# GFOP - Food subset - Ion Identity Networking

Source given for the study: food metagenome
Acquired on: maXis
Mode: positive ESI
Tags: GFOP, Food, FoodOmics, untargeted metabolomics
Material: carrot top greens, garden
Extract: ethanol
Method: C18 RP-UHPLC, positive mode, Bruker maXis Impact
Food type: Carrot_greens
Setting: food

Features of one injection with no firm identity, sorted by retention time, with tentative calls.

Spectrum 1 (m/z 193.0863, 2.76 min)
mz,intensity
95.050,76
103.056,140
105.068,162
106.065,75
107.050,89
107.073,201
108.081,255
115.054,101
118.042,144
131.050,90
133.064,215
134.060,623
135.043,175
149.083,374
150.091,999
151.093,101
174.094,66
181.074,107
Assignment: The ion is C11H13O3+.

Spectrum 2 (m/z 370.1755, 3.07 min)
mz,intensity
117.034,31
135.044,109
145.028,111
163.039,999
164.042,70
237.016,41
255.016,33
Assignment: Tentative composition C20H24N3O4+. Estimated probability 0.66.
Assigned peaks: 135.044: C8H7O2+; 145.028: C9H5O2+; 163.039: C9H7O3+

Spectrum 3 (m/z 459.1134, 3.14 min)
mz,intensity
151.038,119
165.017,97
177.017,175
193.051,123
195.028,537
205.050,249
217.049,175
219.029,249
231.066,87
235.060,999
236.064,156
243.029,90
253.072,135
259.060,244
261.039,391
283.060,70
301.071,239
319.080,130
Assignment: Tentative composition C19H23O13+. Estimated probability 0.70.
Assigned peaks: 151.038: C8H7O3+; 195.028: C9H7O5+; 205.050: C11H9O4+; 217.049: C12H9O4+; 219.029: C11H7O5+; 231.066: C13H11O4+; 235.060: C12H11O5+; 243.029: C13H7O5+; 259.060: C14H11O5+; 261.039: C13H9O6+; 283.060: C16H11O5+; 301.071: C16H13O6+; 319.080: C16H15O7+

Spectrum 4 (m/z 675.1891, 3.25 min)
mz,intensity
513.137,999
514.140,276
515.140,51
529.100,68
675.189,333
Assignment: C30H36NaO16+; most likely C30H36O16 as [M+Na]+. No structure assigned. Estimated probability 0.75.
Assigned peaks: 513.137: C24H26NaO11+

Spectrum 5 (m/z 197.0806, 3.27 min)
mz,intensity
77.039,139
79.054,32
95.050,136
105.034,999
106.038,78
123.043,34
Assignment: [M+H]+ of C10H12O4, probably 2,3-dihydroxypropyl benzoate, O=C(OCC(O)CO)c1ccccc1. Estimated probability 0.71.
Candidates for C10H12O4 [M+H]+, with the chance of each: 0.71 2,3-dihydroxypropyl benzoate, O=C(OCC(O)CO)c1ccccc1; 0.29 none of these
Assigned peaks: 77.039: C6H5+ phenyl; 95.050: C6H7O+; 105.034: C7H5O+ benzoyl

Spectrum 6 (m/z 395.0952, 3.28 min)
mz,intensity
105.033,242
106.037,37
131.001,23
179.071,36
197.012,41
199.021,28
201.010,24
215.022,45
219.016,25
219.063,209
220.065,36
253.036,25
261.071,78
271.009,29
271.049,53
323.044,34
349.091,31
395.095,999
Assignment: [M+Na]+ of C16H20O10; probably O=C(OCC(O)COC1OC(C(=O)O)C(O)C(O)C1O)c1ccccc1 or a near isomer. Estimated probability 0.74.
Candidates for C16H20O10 [M+Na]+, with the chance of each: 0.39 O=C(OCC(O)COC1OC(C(=O)O)C(O)C(O)C1O)c1ccccc1; 0.05 O=C(OCC(CO)OC1OC(C(=O)O)C(O)C(O)C1O)c1ccccc1 (in silico); 0.56 none of these
Assigned peaks: 105.033: C7H5O+; 199.021: C6H8NaO6+; 219.063: C10H12NaO4+; 271.009: C10H7O9+; 395.095: C16H20NaO10+ (precursor)

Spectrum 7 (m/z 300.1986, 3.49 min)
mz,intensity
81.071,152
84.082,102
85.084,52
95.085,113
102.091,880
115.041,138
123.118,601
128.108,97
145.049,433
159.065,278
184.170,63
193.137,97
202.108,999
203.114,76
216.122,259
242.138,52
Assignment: Reads as magnesium adduct ion (MgC12H31NO4Na+). Estimated probability 0.56.

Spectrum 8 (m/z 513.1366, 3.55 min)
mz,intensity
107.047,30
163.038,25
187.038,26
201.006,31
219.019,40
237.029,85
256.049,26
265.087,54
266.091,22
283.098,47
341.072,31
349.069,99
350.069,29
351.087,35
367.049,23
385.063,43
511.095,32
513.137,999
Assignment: Tentative composition C24H26NaO11+. This scan alone may not settle the call.
